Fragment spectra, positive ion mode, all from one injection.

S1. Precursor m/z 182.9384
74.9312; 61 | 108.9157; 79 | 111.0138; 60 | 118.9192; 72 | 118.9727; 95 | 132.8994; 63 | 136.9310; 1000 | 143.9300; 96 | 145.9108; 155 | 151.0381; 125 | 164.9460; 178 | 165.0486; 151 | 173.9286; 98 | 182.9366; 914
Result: Reads as inorganic or metal-containing ion. A better scan would help confirm this. RT 284 s.

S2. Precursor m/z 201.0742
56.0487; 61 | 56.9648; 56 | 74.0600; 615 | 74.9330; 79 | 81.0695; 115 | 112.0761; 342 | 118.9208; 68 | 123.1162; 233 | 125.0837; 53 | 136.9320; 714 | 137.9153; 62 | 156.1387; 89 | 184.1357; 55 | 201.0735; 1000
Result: Formula: undetermined. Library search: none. RT 283 s.

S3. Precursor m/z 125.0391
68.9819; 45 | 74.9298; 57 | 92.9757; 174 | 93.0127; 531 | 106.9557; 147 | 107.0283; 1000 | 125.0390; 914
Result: Likely aluminium adduct ion: AlC2H10O4+. RT 286 s.

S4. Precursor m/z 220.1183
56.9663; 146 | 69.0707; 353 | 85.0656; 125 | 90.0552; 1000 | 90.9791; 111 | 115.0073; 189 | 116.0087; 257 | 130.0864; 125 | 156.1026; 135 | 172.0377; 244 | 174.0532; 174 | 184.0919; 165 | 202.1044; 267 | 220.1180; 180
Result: [M+H]+ of C9H17NO5; best candidate, uncertain: pantothenic acid, CC(C)(CO)C(O)C(=O)NCCC(=O)O. RT 286 s.
Ranked candidates for C9H17NO5 [M+H]+: 0.58 pantothenic acid, CC(C)(CO)C(O)C(=O)NCCC(=O)O; 0.03 2-[(2,4-dihydroxy-3,3-dimethylbutanoyl)amino]propanoic acid, CC(NC(=O)C(O)C(C)(C)CO)C(=O)O; 0.39 something else
Peak formulas, by exact mass: 220.1180 precursor; 156.1026 C8H14NO2+ loss of CH2O2 + H2O; 130.0864 C6H12NO2+ loss of C3H6O3; 90.0552 C3H8NO2+; 85.0656 C5H9O+; 69.0707 C5H9+

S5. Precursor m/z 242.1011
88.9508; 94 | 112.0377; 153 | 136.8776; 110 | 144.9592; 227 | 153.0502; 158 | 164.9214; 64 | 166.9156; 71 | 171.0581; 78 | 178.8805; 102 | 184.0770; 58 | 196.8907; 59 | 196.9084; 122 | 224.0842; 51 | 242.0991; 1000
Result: Tentative composition C9H17NNaO5+. RT 286 s.

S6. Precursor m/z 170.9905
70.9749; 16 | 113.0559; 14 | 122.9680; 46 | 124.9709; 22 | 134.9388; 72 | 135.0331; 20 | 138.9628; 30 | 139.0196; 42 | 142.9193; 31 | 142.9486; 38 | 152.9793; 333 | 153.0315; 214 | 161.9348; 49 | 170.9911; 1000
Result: Likely calcium adduct ion: CaC4H7N2OS+. RT 287 s.

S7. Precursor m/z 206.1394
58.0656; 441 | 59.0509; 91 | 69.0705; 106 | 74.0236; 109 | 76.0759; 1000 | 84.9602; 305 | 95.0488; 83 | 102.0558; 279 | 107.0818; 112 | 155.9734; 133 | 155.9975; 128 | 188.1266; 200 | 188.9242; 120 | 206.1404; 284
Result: [M+H]+ of C9H19NO4, probably Dexpanthenol, CC(C)(CO)C(O)C(=O)NCCCO. Class: Fatty Acyls. A better scan would help confirm this. RT 288 s.
Ranked candidates for C9H19NO4 [M+H]+: 0.82 Dexpanthenol, CC(C)(CO)C(O)C(=O)NCCCO; 0.18 something else
Peak formulas, by exact mass: 206.1404 precursor; 102.0558 C4H8NO2+; 95.0488 C6H7O+; 76.0759 C3H10NO+; 74.0236 C2H4NO2+; 69.0705 C5H9+; 58.0656 C3H8N+

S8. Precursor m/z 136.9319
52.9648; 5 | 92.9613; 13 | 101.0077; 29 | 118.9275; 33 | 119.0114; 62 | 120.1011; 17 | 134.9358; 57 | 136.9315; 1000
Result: Reads as inorganic or metal-containing ion. A better scan would help confirm this. RT 280 s.

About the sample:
Organism or sample type: Mus musculus
Acquired on: 6545 Q-TOF LC/MS
Preparation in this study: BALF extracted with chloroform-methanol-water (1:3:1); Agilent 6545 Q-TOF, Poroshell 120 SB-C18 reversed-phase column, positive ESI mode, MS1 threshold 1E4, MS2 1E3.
Latitude and longitude as deposited: 40.00 N, 83.02 W
Extract: chloroform-methanol-water (1:3:1)
Material: bronchoalveolar lavage fluid
Health: ARDS
Treatment: ARDS, sham treatment
Study: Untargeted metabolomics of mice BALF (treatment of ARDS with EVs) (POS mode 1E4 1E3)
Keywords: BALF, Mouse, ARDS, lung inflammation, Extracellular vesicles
